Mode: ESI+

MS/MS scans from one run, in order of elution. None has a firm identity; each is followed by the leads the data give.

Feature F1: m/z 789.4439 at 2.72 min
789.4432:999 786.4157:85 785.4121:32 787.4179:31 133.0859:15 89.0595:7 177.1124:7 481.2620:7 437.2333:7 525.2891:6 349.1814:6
Best ion formula, uncertain: C41H66NaO13+.

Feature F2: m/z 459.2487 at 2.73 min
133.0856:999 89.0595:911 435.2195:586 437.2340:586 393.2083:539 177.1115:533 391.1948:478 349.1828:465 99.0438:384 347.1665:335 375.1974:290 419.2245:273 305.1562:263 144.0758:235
Fragments with one fitting formula: 89.0595 C4H9O2+. No formula scored well. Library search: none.

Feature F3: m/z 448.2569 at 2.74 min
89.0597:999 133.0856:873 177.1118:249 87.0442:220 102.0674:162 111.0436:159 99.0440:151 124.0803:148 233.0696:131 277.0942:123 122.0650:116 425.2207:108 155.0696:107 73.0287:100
Fragments with one fitting formula: 89.0597 C4H9O2+, 87.0442 C4H7O2+, 73.0287 C3H5O2+. No formula scored well. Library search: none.

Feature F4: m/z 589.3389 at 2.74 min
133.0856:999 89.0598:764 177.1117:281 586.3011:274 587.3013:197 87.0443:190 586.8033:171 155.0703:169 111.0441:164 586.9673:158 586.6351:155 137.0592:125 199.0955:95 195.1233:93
Fragments with one fitting formula: 89.0598 C4H9O2+, 87.0443 C4H7O2+. Tentative formulas, best first: C33H49O9+ (score 0.16, explains 64%). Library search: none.

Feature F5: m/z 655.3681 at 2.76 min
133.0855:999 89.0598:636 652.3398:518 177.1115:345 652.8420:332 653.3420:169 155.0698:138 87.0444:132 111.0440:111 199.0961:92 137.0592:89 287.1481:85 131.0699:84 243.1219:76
Fragments with one fitting formula: 89.0598 C4H9O2+, 87.0444 C4H7O2+. No formula scored well. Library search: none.

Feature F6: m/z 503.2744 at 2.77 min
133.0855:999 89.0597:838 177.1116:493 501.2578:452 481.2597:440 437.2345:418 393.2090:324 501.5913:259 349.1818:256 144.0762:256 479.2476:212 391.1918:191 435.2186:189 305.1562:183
Fragments with one fitting formula: 144.0762 C5H10N3O2+, 89.0597 C4H9O2+. No formula scored well. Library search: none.

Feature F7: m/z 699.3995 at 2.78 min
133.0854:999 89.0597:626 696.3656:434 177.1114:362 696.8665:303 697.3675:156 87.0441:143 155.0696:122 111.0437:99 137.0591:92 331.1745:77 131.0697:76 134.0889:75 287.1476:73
Fragments with one fitting formula: 89.0597 C4H9O2+, 87.0441 C4H7O2+. No formula scored well. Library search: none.

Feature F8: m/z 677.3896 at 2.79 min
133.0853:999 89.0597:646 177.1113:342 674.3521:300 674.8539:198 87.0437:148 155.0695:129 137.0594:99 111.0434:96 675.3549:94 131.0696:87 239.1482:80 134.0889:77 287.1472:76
Fragments with one fitting formula: 89.0597 C4H9O2+, 87.0437 C4H7O2+. No formula scored well. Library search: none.

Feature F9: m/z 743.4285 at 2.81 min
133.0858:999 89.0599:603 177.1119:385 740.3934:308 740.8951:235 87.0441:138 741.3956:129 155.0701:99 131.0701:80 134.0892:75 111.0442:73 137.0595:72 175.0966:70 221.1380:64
Fragments with one fitting formula: 89.0599 C4H9O2+, 87.0441 C4H7O2+. No formula scored well. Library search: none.

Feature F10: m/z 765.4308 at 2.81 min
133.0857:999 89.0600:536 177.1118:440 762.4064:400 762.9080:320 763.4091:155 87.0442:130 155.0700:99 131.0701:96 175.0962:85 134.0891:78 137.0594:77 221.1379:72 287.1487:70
Fragments with one fitting formula: 89.0600 C4H9O2+, 87.0442 C4H7O2+. No formula scored well. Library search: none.

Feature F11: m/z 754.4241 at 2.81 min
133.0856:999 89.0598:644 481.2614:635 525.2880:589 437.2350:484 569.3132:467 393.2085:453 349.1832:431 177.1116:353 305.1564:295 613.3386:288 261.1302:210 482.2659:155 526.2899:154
Fragments with one fitting formula: 89.0598 C4H9O2+. No formula scored well. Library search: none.

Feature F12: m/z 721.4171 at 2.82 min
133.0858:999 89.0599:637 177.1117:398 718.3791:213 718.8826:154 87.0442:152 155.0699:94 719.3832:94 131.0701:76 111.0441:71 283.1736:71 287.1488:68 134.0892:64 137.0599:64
Fragments with one fitting formula: 89.0599 C4H9O2+, 87.0442 C4H7O2+. Tentative formulas, best first: C39H61O12+ (score 0.16, explains 74%). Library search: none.

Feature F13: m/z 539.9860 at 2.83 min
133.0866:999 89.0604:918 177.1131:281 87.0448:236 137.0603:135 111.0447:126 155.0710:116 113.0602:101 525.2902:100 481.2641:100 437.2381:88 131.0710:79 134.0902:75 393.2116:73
Fragments with one fitting formula: 155.0710 C8H11O3+, 133.0866 C6H13O3+, 131.0710 C6H11O3+, 113.0602 C6H9O2+, 111.0447 C6H7O2+, 89.0604 C4H9O2+, 87.0448 C4H7O2+. No formula scored well. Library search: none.

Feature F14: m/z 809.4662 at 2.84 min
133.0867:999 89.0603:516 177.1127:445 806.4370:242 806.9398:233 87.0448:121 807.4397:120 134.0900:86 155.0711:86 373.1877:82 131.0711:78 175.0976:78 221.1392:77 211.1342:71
Fragments with one fitting formula: 155.0711 C8H11O3+, 133.0867 C6H13O3+, 131.0711 C6H11O3+, 89.0603 C4H9O2+, 87.0448 C4H7O2+. No formula scored well. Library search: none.

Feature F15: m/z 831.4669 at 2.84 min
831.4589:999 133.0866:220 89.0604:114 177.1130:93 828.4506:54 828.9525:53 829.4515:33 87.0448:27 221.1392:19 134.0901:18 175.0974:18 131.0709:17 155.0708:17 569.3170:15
Fragments with one fitting formula: 133.0866 C6H13O3+, 131.0709 C6H11O3+, 89.0604 C4H9O2+, 87.0448 C4H7O2+. No formula scored well. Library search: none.

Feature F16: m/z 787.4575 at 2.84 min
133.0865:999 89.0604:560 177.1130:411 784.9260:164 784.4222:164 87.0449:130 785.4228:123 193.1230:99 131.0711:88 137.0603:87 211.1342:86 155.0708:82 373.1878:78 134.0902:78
Fragments with one fitting formula: 133.0865 C6H13O3+, 131.0711 C6H11O3+, 89.0604 C4H9O2+, 87.0449 C4H7O2+. No formula scored well. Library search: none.

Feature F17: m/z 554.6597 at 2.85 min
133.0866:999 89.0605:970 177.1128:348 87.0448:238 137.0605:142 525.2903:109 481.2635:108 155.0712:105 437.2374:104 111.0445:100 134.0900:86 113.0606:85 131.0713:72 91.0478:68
Fragments with one fitting formula: 155.0712 C8H11O3+, 133.0866 C6H13O3+, 131.0713 C6H11O3+, 113.0606 C6H9O2+, 89.0605 C4H9O2+, 87.0448 C4H7O2+. No formula scored well. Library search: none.

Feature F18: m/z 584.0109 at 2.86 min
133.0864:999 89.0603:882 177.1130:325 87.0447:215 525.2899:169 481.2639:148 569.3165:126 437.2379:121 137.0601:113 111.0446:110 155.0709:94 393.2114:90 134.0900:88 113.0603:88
Fragments with one fitting formula: 155.0709 C8H11O3+, 113.0603 C6H9O2+, 111.0446 C6H7O2+, 89.0603 C4H9O2+, 87.0447 C4H7O2+. No formula scored well. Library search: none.

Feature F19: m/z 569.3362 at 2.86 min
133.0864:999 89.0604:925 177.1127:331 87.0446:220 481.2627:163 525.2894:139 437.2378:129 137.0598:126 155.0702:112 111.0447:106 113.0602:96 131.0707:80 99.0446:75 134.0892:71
Fragments with one fitting formula: 113.0602 C6H9O2+, 111.0447 C6H7O2+, 99.0446 C5H7O2+, 89.0604 C4H9O2+, 87.0446 C4H7O2+. No formula scored well. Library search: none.

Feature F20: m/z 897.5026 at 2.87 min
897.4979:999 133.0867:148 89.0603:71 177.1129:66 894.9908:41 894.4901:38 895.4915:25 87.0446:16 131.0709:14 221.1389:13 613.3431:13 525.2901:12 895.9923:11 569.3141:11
Fragments with one fitting formula: 133.0867 C6H13O3+, 131.0709 C6H11O3+, 89.0603 C4H9O2+, 87.0446 C4H7O2+. No formula scored well. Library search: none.

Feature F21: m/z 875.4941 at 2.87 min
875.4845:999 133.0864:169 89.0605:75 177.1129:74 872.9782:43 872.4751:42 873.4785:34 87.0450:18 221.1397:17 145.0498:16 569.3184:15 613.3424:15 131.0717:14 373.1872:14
Fragments with one fitting formula: 89.0605 C4H9O2+, 87.0450 C4H7O2+. No formula scored well. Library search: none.

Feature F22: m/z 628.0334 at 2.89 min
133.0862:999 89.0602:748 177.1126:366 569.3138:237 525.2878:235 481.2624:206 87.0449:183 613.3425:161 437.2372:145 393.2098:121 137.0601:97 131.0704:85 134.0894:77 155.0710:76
Fragments with one fitting formula: 155.0710 C8H11O3+, 89.0602 C4H9O2+, 87.0449 C4H7O2+. No formula scored well. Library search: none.

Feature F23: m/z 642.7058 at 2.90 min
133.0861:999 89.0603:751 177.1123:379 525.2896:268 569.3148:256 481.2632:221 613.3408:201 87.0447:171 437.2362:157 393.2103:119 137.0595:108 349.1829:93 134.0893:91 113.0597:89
Fragments with one fitting formula: 89.0603 C4H9O2+, 87.0447 C4H7O2+. No formula scored well. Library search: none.

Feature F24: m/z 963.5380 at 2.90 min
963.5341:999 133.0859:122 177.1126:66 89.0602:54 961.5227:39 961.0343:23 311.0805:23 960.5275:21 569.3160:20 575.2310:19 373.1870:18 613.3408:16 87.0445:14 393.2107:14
Fragments with one fitting formula: 89.0602 C4H9O2+, 87.0445 C4H7O2+. No formula scored well. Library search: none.

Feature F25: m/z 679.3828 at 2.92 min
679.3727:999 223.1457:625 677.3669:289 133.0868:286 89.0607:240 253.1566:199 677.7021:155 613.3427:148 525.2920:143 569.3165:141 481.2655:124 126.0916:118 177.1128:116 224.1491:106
Fragments with one fitting formula: 133.0868 C6H13O3+, 89.0607 C4H9O2+. No formula scored well. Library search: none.

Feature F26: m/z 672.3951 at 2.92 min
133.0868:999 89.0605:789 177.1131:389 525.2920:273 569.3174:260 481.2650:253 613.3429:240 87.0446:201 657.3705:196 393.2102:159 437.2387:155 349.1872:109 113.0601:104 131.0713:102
Fragments with one fitting formula: 133.0868 C6H13O3+, 131.0713 C6H11O3+, 89.0605 C4H9O2+, 87.0446 C4H7O2+. Tentative formulas, best first: C34H58NO12+ (score 0.16, explains 97%). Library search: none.

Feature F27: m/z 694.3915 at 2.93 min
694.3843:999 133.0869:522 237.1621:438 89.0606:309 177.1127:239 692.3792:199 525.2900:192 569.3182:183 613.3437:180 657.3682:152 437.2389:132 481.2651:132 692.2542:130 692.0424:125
Fragments with one fitting formula: 133.0869 C6H13O3+, 89.0606 C4H9O2+. Tentative formulas, best first: C31H62NNaO12P+ (score 0.09, explains 87%). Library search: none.

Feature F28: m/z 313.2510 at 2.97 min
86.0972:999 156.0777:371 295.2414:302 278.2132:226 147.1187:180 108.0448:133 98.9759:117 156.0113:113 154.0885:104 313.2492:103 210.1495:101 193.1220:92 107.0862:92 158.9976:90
Mass differences fit H2O to 295.2414, H2O + NH3 to 278.2132. Fragments with one fitting formula: 107.0862 C8H11+, 86.0972 C5H12N+. No formula scored well. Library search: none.

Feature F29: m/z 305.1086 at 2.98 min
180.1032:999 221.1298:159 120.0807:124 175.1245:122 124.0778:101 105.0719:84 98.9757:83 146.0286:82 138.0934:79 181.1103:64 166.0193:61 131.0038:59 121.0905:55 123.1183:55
Fragments with one fitting formula: 120.0807 C8H10N+. No formula scored well. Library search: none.
